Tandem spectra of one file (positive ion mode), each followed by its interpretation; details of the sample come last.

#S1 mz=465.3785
71.0854 (74.1)[C5H11+] 89.0595 (100.0) 95.0851 (69.1)[C7H11+] 125.0956 (47.3)[C8H13O+] 133.0855 (49.0) 139.1110 (49.5)[C9H15O+] 151.1114 (53.5)[C10H15O+] 161.1326 (56.2)[C12H17+] 447.2894 (62.4) 455.9961 (90.1)
Interpretation: C25H53O7+; most likely C25H52O7 as [M+H]+. No structure assigned. This scan alone may not settle the call. Retention time: 622 s.
Structure candidates for C25H52O7 [M+H]+, most likely first: 0.30 CCCCCCCCCCCCCOCCOCCOCCOCCOCCOCCO; 0.10 CC(C)CCCCCCCCCCOCCOCCOCCOCCOCCOCCO; 0.60 something else

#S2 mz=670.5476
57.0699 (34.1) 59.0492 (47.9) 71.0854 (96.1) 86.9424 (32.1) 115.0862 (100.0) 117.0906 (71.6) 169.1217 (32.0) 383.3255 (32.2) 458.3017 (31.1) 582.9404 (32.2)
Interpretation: Ion formula C35H76NO10+; adduct and structure open. This scan alone may not settle the call. Retention time: 666 s.

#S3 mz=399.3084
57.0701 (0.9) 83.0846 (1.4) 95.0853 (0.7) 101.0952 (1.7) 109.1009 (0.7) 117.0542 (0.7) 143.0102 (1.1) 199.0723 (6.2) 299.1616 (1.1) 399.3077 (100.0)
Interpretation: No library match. Candidate ion formulas, none certain: C21H44NaO5+ (score 0.13, explains 60%). Small ions: 117.0542 C5H9O3+, 109.1009 C8H13+, 101.0952 C6H13O+, 95.0853 C7H11+, 57.0701 C4H9+. Retention time: 724 s.

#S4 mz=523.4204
57.0698 (34.9)[C4H9+] 59.0491 (33.1)[C3H7O+] 71.0851 (100.0)[C5H11+] 95.0855 (14.9)[C7H11+] 117.0902 (14.4)[C6H13O2+] 123.1165 (19.8)[C9H15+] 128.9622 (14.3) 133.0852 (20.8) 185.2090 (20.4) 501.3472 (21.0)
Interpretation: Ion formula probably C28H59O8+. This scan alone may not settle the call. Retention time: 632 s.

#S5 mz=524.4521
57.0694 (9.4)[C4H9+] 71.0851 (18.1)[C5H11+] 73.0642 (5.8)[C4H9O+] 85.1006 (18.6)[C6H13+] 89.0591 (100.0) 97.1006 (8.2)[C7H13+] 107.0692 (5.9)[C4H11O3+] 133.0854 (77.9) 177.1115 (21.6) 283.1743 (12.6)[C12H27O7+]
Interpretation: [M+NH4]+ of C28H58O7; a weak lead is CCCCCCCCCCCCCCCCOCCOCCOCCOCCOCCOCCO or something close to it. Class: Organooxygen compounds. Retention time: 669 s.
Structure candidates for C28H58O7 [M+NH4]+, most likely first: 0.65 CCCCCCCCCCCCCCCCOCCOCCOCCOCCOCCOCCO; 0.35 something else

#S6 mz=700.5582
71.0853 (14.0)[C5H11+] 85.1008 (22.4)[C6H13+] 87.0437 (8.4)[C4H7O2+] 89.0592 (100.0)[C4H9O2+] 101.9869 (5.4) 107.0695 (6.0)[C4H11O3+] 117.0912 (5.2)[C6H13O2+] 133.0854 (90.3)[C6H13O3+] 177.1110 (18.7)[C8H17O4+] 276.8016 (5.8)
Interpretation: [M+NH4]+ of C36H74O11; a weak lead is CCCCCCCCCCCCCCCCOCCOCCOCCOCCOCCOCCOCCOCCOCCOCCO or something close to it. Retention time: 666 s.
Structure candidates for C36H74O11 [M+NH4]+, most likely first: 0.54 CCCCCCCCCCCCCCCCOCCOCCOCCOCCOCCOCCOCCOCCOCCOCCO; 0.46 something else

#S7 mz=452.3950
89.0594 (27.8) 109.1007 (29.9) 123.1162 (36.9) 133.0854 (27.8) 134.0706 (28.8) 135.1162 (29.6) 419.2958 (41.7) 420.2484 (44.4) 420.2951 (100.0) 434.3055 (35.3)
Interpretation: Ion formula C24H54NO6+; adduct and structure open. This scan alone may not settle the call. Retention time: 644 s.

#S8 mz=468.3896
59.0492 (19.6)[C3H7O+] 85.1006 (13.1)[C6H13+] 89.0592 (70.1) 117.0908 (15.9)[C6H13O2+] 133.0853 (100.0) 177.1115 (13.7) 385.2846 (15.7) 436.2438 (14.4) 450.2978 (18.3) 455.9962 (23.4)
Interpretation: Ion formula probably C24H54NO7+. Retention time: 610 s.
Structure candidates for C24H50O7 [M+NH4]+, most likely first: 0.20 Hexaethylene glycol monododecyl ether, CCCCCCCCCCCCOCCOCCOCCOCCOCCOCCO; 0.80 something else

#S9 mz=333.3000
89.0590 (64.9) 95.0849 (35.7)[C7H11+] 109.1004 (34.9)[C8H13+] 135.1163 (36.5)[C10H15+] 149.1317 (35.4)[C11H17+] 151.0962 (38.4)[C6H15O4+] 273.2202 (33.3) 301.2160 (100.0) 315.2306 (39.1) 315.2673 (41.7)
Interpretation: Ion formula C19H41O4+; adduct and structure open. This scan alone may not settle the call. Retention time: 629 s.

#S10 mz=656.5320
71.0851 (21.4)[C5H11+] 85.1005 (21.7)[C6H13+] 89.0591 (100.0) 97.1000 (10.6)[C7H13+] 112.0028 (8.1) 113.1303 (8.0) 133.0853 (87.5) 177.1113 (23.2) 440.3940 (7.9) 571.1428 (8.2)
Interpretation: C34H74NO10+; most likely C34H70O10 as [M+NH4]+. No structure assigned. Retention time: 666 s.
Structure candidates for C34H70O10 [M+NH4]+, most likely first: 0.38 CCCCCCCCCCCCCCCCOCCOCCOCCOCCOCCOCCOCCOCCOCCO; 0.09 CCCCCCCCOCCOCCOCCOCCOCCOCCOCCOCCOCCOCCCCCCCC; 0.53 something else

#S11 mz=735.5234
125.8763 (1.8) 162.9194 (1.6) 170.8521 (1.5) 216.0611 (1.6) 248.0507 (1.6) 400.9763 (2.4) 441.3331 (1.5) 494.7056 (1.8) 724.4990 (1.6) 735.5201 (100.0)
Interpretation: Ion formula probably C37H76NaO12+. Another ion of the same compound would help confirm this. Retention time: 629 s.

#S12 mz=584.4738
57.0697 (8.7)[C4H9+] 71.0851 (18.1)[C5H11+] 85.1007 (19.7)[C6H13+] 87.0434 (7.0)[C4H7O2+] 89.0592 (100.0)[C4H9O2+] 107.0694 (9.2)[C4H11O3+] 111.1156 (4.1)[C8H15+] 117.0903 (6.8)[C6H13O2+] 133.0854 (82.2)[C6H13O3+] 177.1116 (23.2)[C8H17O4+]
Interpretation: [M+NH4]+ of C30H62O9; a weak lead is CCCCCCCCCCCCCCOCCOCCOCCOCCOCCOCCOCCOCCO or something close to it. Class: Organooxygen compounds. Retention time: 640 s.
Structure candidates for C30H62O9 [M+NH4]+, most likely first: 0.43 CCCCCCCCCCCCCCOCCOCCOCCOCCOCCOCCOCCOCCO; 0.57 something else

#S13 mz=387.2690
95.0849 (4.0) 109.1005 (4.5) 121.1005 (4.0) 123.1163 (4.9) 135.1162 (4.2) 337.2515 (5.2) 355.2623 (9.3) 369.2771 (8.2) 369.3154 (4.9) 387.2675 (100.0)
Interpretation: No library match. Formula: undetermined. Small ions: 135.1162 C10H15+, 123.1163 C9H15+, 121.1005 C9H13+, 109.1005 C8H13+, 95.0849 C7H11+. Retention time: 678 s.

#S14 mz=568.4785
57.0696 (7.4)[C4H9+] 71.0851 (15.5)[C5H11+] 83.0853 (6.5)[C6H11+] 85.1006 (18.3)[C6H13+] 89.0592 (100.0) 97.1007 (8.5)[C7H13+] 107.0696 (7.1)[C4H11O3+] 117.0907 (6.3)[C6H13O2+] 133.0854 (84.7) 177.1115 (21.9)
Interpretation: [M+NH4]+ of C30H62O8; a weak lead is CCCCCCCCCCCCCCCCOCCOCCOCCOCCOCCOCCOCCO or something close to it. Class: Organooxygen compounds. Retention time: 668 s.
Structure candidates for C30H62O8 [M+NH4]+, most likely first: 0.68 CCCCCCCCCCCCCCCCOCCOCCOCCOCCOCCOCCOCCO; 0.32 something else

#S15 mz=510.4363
71.0851 (22.5)[C5H11+] 73.0642 (5.3)[C4H9O+] 85.1004 (17.8)[C6H13+] 89.0591 (100.0) 97.1003 (5.8)[C7H13+] 107.0694 (8.3)[C4H11O3+] 133.0853 (88.2) 177.1112 (21.6) 195.1213 (7.0)[C8H19O5+] 283.1754 (13.0)
Interpretation: [M+NH4]+ of C27H56O7; a weak lead is CCCCCCCCCCCCCCCOCCOCCOCCOCCOCCOCCO or something close to it. Class: Organooxygen compounds. Retention time: 655 s.
Structure candidates for C27H56O7 [M+NH4]+, most likely first: 0.63 CCCCCCCCCCCCCCCOCCOCCOCCOCCOCCOCCO; 0.37 something else

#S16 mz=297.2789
83.0851 (28.5)[C6H11+] 95.0851 (26.4)[C7H11+] 97.1007 (33.6)[C7H13+] 111.1164 (23.4)[C8H15+] 121.1008 (27.1)[C9H13+] 135.1165 (42.6)[C10H15+] 149.1321 (38.9)[C11H17+] 163.1478 (28.9)[C12H19+] 247.2415 (100.0)[C18H31+] 265.2520 (58.1)[C18H33O+]
Interpretation: C19H37O2+; most likely C19H36O2 as [M+H]+. No structure assigned. Class: Fatty Acyls. Retention time: 638 s.

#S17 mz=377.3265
57.0699 (25.8)[C4H9+] 71.0852 (45.8)[C5H11+] 85.1005 (38.0)[C6H13+] 89.0593 (100.0) 95.0849 (28.0)[C7H11+] 133.0854 (79.3) 137.1318 (30.7)[C10H17+] 195.1229 (37.1) 345.2411 (61.9) 349.2516 (26.8)
Interpretation: C21H45O5+; most likely C21H44O5 as [M+H]+. No structure assigned. Retention time: 626 s.
Structure candidates for C21H44O5 [M+H]+, most likely first: 0.46 2-[2-[2-(2-tridecoxyethoxy)ethoxy]ethoxy]ethanol, CCCCCCCCCCCCCOCCOCCOCCOCCO; 0.54 something else

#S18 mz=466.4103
71.0851 (11.8)[C5H11+] 85.1006 (12.3)[C6H13+] 89.0591 (75.9) 107.0694 (4.8)[C4H11O3+] 133.0853 (100.0) 151.0960 (14.0)[C6H15O4+] 177.1116 (14.8) 195.1219 (9.7)[C8H19O5+] 239.1479 (64.4)[C10H23O6+] 434.3121 (8.8)
Interpretation: [M+NH4]+ of C25H52O6; a weak lead is CCCCCCCCCCCCCCCOCCOCCOCCOCCOCCO or something close to it. Class: Organooxygen compounds. Retention time: 654 s.
Structure candidates for C25H52O6 [M+NH4]+, most likely first: 0.50 CCCCCCCCCCCCCCCOCCOCCOCCOCCOCCO; 0.50 something else

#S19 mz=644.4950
57.0695 (6.7)[C4H9+] 71.0850 (17.4)[C5H11+] 73.0642 (5.7)[C4H9O+] 85.1006 (16.9)[C6H13+] 87.0436 (5.8)[C4H7O2+] 89.0591 (100.0)[C4H9O2+] 107.0696 (9.1)[C4H11O3+] 117.0903 (8.2)[C6H13O2+] 133.0853 (79.9)[C6H13O3+] 177.1112 (20.6)[C8H17O4+]
Interpretation: [M+NH4]+ of C32H66O11; a weak lead is CCCCCCCCCCCCOCCOCCOCCOCCOCCOCCOCCOCCOCCOCCO or something close to it. Class: Organooxygen compounds. Retention time: 659 s.
Structure candidates for C32H66O11 [M+NH4]+, most likely first: 0.53 CCCCCCCCCCCCOCCOCCOCCOCCOCCOCCOCCOCCOCCOCCO; 0.47 something else

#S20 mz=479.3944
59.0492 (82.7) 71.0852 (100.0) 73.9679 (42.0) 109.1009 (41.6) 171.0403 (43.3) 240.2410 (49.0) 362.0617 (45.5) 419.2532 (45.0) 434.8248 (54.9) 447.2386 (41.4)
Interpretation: Ion formula C26H55O7+; adduct and structure open. This scan alone may not settle the call. Retention time: 635 s.

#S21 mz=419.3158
71.0850 (40.2)[C5H11+] 85.1005 (33.3)[C6H13+] 95.0849 (13.7)[C7H11+] 97.1007 (10.4)[C7H13+] 109.1005 (16.6)[C8H13+] 123.1162 (15.1)[C9H15+] 135.1165 (13.6)[C10H15+] 137.1321 (10.5)[C10H17+] 149.0226 (100.0)[C8H5O3+] 149.1318 (13.6)[C11H17+]
Interpretation: [M+H]+ of C26H42O4; probably Diisononyl phthalate, CC(C)CCCCCCOC(=O)c1ccccc1C(=O)OCCCCCCC(C)C or a near isomer. Retention time: 691 s.
Structure candidates for C26H42O4 [M+H]+, most likely first: 0.44 Diisononyl phthalate, CC(C)CCCCCCOC(=O)c1ccccc1C(=O)OCCCCCCC(C)C; 0.09 Maxacalcitol, C=C1C(=CC=C2CCCC3(C)C2CCC3C(C)OCCC(C)(C)O)CC(O)CC1O; 0.07 2-(16-methylheptadecoxycarbonyl)benzoic acid, CC(C)CCCCCCCCCCCCCCCOC(=O)c1ccccc1C(=O)O; 0.06 Dinonyl phthalate, CCCCCCCCCOC(=O)c1ccccc1C(=O)OCCCCCCCCC; 0.34 something else

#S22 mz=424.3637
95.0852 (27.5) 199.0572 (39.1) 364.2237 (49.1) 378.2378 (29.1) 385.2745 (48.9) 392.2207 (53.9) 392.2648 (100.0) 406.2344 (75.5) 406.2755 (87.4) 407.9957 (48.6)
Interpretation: Ion formula probably C22H50NO6+. This scan alone may not settle the call. Retention time: 610 s.

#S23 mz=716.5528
85.1008 (19.8)[C6H13+] 89.0591 (100.0)[C4H9O2+] 129.0153 (17.7) 133.0852 (61.3)[C6H13O3+] 248.8723 (18.0) 300.2626 (19.9) 360.1086 (19.6) 372.7650 (21.2) 431.2493 (21.5) 526.3476 (18.5)
Interpretation: [M+NH4]+ of C36H74O12; a weak lead is CCCCCCCCCCCCCCOCCOCCOCCOCCOCCOCCOCCOCCOCCOCCOCCO or something close to it. Retention time: 637 s.
Structure candidates for C36H74O12 [M+NH4]+, most likely first: 0.04 CCCCCCCCCCCCCCOCCOCCOCCOCCOCCOCCOCCOCCOCCOCCOCCO; 0.03 CCCCCCCCOCCOCCOCCOCCOCCOCCOCCOCCOCCOCCOCCOCCCCCC; 0.03 CCCCCCCCCCCCOCCCCOCCOCCOCCOCCOCCOCCOCCOCCOCCOCCO; 0.90 something else

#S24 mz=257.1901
187.1110 (0.6)[C13H15O+] 214.0403 (0.7) 239.1788 (1.7)[C18H23+] 257.1891 (100.0)[precursor]
Interpretation: C18H25O+; most likely C18H24O as [M+H]+. No structure assigned. Retention time: 682 s.

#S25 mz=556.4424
57.0694 (11.3)[C4H9+] 71.0850 (17.2)[C5H11+] 73.0644 (7.4)[C4H9O+] 85.1005 (17.4)[C6H13+] 89.0591 (100.0)[C4H9O2+] 107.0702 (7.2)[C4H11O3+] 111.1160 (5.4)[C8H15+] 117.0901 (9.5)[C6H13O2+] 133.0853 (89.7)[C6H13O3+] 177.1114 (23.5)[C8H17O4+]
Interpretation: [M+NH4]+ of C28H58O9; a weak lead is Octaethylene glycol monododecyl ether, CCCCCCCCCCCCOCCOCCOCCOCCOCCOCCOCCOCCO or something close to it. Class: Organooxygen compounds. Retention time: 659 s.
Structure candidates for C28H58O9 [M+NH4]+, most likely first: 0.56 Octaethylene glycol monododecyl ether, CCCCCCCCCCCCOCCOCCOCCOCCOCCOCCOCCOCCO; 0.44 something else

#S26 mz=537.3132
71.0852 (7.4)[C5H11+] 327.0775 (30.8)[C18H16O4P+] 328.0809 (4.8) 397.1556 (76.5)[C23H26O4P+] 398.1590 (17.9) 467.2336 (100.0)[C28H36O4P+] 468.2369 (30.4) 537.3107 (47.9)[precursor]
Interpretation: [M+H]+ of C33H45O4P; a weak lead is tris[4-(2-methylbutan-2-yl)phenyl] phosphate, CCC(C)(C)c1ccc(OP(=O)(Oc2ccc(C(C)(C)CC)cc2)Oc2ccc(C(C)(C)CC)cc2)cc1 or something close to it. Retention time: 700 s.
Structure candidates for C33H45O4P [M+H]+, most likely first: 0.42 tris[4-(2-methylbutan-2-yl)phenyl] phosphate, CCC(C)(C)c1ccc(OP(=O)(Oc2ccc(C(C)(C)CC)cc2)Oc2ccc(C(C)(C)CC)cc2)cc1; 0.10 tris[2-(2-methylbutan-2-yl)phenyl] phosphate, CCC(C)(C)c1ccccc1OP(=O)(Oc1ccccc1C(C)(C)CC)Oc1ccccc1C(C)(C)CC; 0.48 something else

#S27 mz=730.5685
71.0849 (26.0)[C5H11+] 73.0641 (12.4)[C4H9O+] 85.1004 (16.7)[C6H13+] 87.0431 (14.6)[C4H7O2+] 89.0591 (100.0)[C4H9O2+] 117.0537 (14.2)[C5H9O3+] 117.0902 (15.0)[C6H13O2+] 133.0853 (90.1)[C6H13O3+] 145.0847 (16.7)[C7H13O3+] 177.1113 (19.8)[C8H17O4+]
Interpretation: [M+NH4]+ of C37H76O12; a weak lead is CCCCCCCCCCCCCCCOCCOCCOCCOCCOCCOCCOCCOCCOCCOCCOCCO or something close to it. Class: Organooxygen compounds. Retention time: 652 s.
Structure candidates for C37H76O12 [M+NH4]+, most likely first: 0.50 CCCCCCCCCCCCCCCOCCOCCOCCOCCOCCOCCOCCOCCOCCOCCOCCO; 0.50 something else

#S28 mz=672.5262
71.0851 (25.1)[C5H11+] 85.1004 (23.3)[C6H13+] 87.0432 (15.8)[C4H7O2+] 89.0591 (100.0)[C4H9O2+] 117.0540 (16.5)[C5H9O3+] 133.0854 (75.8)[C6H13O3+] 177.1112 (33.5)[C8H17O4+] 441.1979 (10.9) 521.8643 (10.9) 528.2447 (10.6)
Interpretation: C34H74NO11+; most likely C34H70O11 as [M+NH4]+. No structure assigned. Class: Organooxygen compounds. Retention time: 639 s.
Structure candidates for C34H70O11 [M+NH4]+, most likely first: 0.20 CCCCCCCCCCCCCCOCCOCCOCCOCCOCCOCCOCCOCCOCCOCCO; 0.80 something else

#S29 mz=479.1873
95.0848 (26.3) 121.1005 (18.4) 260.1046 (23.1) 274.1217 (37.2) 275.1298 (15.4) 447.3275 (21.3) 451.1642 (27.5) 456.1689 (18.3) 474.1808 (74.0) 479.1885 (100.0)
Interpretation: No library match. Formula: undetermined. Small ions: 121.1005 C9H13+, 95.0848 C7H11+. Retention time: 673 s.

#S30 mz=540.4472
57.0700 (41.2)[C4H9+] 71.0851 (100.0)[C5H11+] 89.0592 (86.9) 113.1319 (21.2)[C8H17+] 133.0854 (87.2) 245.0997 (37.7) 246.1015 (25.4) 326.8951 (17.6) 480.3114 (17.9) 528.0005 (29.2)
Interpretation: [M+NH4]+ of C28H58O8; a weak lead is CCCCCCCCCCCCCCOCCOCCOCCOCCOCCOCCOCCO or something close to it. Class: Organooxygen compounds. Retention time: 632 s.
Structure candidates for C28H58O8 [M+NH4]+, most likely first: 0.60 CCCCCCCCCCCCCCOCCOCCOCCOCCOCCOCCOCCO; 0.40 something else

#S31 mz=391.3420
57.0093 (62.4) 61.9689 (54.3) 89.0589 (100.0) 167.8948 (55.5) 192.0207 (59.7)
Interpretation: Ion formula C22H47O5+; adduct and structure open. This scan alone may not settle the call. Retention time: 642 s.

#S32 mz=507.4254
71.0850 (20.1)[C5H11+] 81.0693 (14.2)[C6H9+] 85.1006 (16.4)[C6H13+] 89.0592 (100.0) 95.0849 (15.4)[C7H11+] 97.1004 (14.4)[C7H13+] 109.1006 (17.6)[C8H13+] 133.0854 (66.4) 133.1003 (13.7)[C10H13+] 135.1161 (13.4)[C10H15+]
Interpretation: C28H59O7+; most likely C28H58O7 as [M+H]+. No structure assigned. Class: Organooxygen compounds. This scan alone may not settle the call. Retention time: 670 s.
Structure candidates for C28H58O7 [M+H]+, most likely first: 0.22 CCCCCCCCCCCCCCCCOCCOCCOCCOCCOCCOCCO; 0.78 something else

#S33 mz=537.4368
57.0695 (21.2)[C4H9+] 59.0487 (45.5)[C3H7O+] 71.0851 (100.0)[C5H11+] 97.1008 (8.5)[C7H13+] 103.0752 (4.3)[C5H11O2+] 109.1003 (6.2)[C8H13+] 113.1321 (8.3)[C8H17+] 117.0906 (40.5)[C6H13O2+] 133.0855 (5.7) 182.8407 (4.5)
Interpretation: C29H61O8+; most likely C29H60O8 as [M+H]+. No structure assigned. Class: Organooxygen compounds. Retention time: 647 s.
Structure candidates for C29H60O8 [M+H]+, most likely first: 0.16 CCCCCCCCOCC(C)OCC(C)OCC(C)OCC(C)OCC(C)OCC(C)OCC(C)O (in silico); 0.84 something else

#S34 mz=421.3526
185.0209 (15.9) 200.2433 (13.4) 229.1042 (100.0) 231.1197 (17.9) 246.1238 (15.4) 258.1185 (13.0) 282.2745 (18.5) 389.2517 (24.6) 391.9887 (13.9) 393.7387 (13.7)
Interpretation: Ion formula C23H49O6+; adduct and structure open. This scan alone may not settle the call. Retention time: 621 s.

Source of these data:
Source given for the study: environmental samples
Instrument: LTQ Orbitrap Elite
Run details: site: Tijuana River; method: LC-MS/MS positive mode, LTQ Orbitrap Elite; extract: PPL solid-phase extraction; material: seawater or river water; setting: river water (Tijuana River); latitude and longitude as deposited: 32.55 N, 117.08 W
Title: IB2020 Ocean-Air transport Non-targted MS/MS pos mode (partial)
